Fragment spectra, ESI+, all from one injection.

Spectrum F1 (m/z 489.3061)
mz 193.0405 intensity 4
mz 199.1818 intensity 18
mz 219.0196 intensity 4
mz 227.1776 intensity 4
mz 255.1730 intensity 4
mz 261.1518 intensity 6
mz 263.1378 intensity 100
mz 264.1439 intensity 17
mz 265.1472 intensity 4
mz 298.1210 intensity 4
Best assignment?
The ion is C26H41N4O5+. This scan alone may not settle the call. RT 3.7 min.

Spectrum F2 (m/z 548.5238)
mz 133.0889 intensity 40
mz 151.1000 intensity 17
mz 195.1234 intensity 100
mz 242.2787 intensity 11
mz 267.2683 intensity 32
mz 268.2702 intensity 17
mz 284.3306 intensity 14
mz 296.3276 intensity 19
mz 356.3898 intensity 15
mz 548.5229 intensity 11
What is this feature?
Ion C32H70NO5+, likely [M+NH4]+ of C32H66O5; structure open. RT 9.7 min.
Chance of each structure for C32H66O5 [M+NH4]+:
- 1-[2-[2-[2-(2-dodecoxyethoxy)ethoxy]ethoxy]ethoxy]dodecane, CCCCCCCCCCCCOCCOCCOCCOCCOCCCCCCCCCCCC, p=38%
- other, p=62%
Peak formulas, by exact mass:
- 548.5229 C32H70NO5+ (precursor)
- 356.3898 C23H50NO+ (loss of C9H20O4)
- 284.3306 C19H42N+
- 267.2683 C18H35O+
- 195.1234 C8H19O5+

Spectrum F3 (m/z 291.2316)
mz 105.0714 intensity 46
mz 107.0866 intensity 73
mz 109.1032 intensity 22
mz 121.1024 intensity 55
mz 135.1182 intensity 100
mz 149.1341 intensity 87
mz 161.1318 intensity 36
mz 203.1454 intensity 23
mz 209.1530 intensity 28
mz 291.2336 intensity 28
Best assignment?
The ion is C19H31O2+. RT 5.5 min.

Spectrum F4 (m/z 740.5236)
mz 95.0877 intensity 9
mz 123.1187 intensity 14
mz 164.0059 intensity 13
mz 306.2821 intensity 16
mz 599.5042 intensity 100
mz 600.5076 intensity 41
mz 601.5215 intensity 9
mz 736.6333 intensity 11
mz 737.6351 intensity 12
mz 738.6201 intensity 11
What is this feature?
The ion is C41H75NO8P+. This scan alone may not settle the call. RT 12.2 min.

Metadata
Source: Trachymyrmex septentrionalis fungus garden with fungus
Instrument: maXis
Study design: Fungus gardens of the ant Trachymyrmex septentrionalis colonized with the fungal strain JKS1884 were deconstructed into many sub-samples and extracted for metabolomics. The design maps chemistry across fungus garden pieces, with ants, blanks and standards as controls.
Strain: JKS1884
Material: fungus garden
Extract: dichloromethane-methanol 2:1
Method: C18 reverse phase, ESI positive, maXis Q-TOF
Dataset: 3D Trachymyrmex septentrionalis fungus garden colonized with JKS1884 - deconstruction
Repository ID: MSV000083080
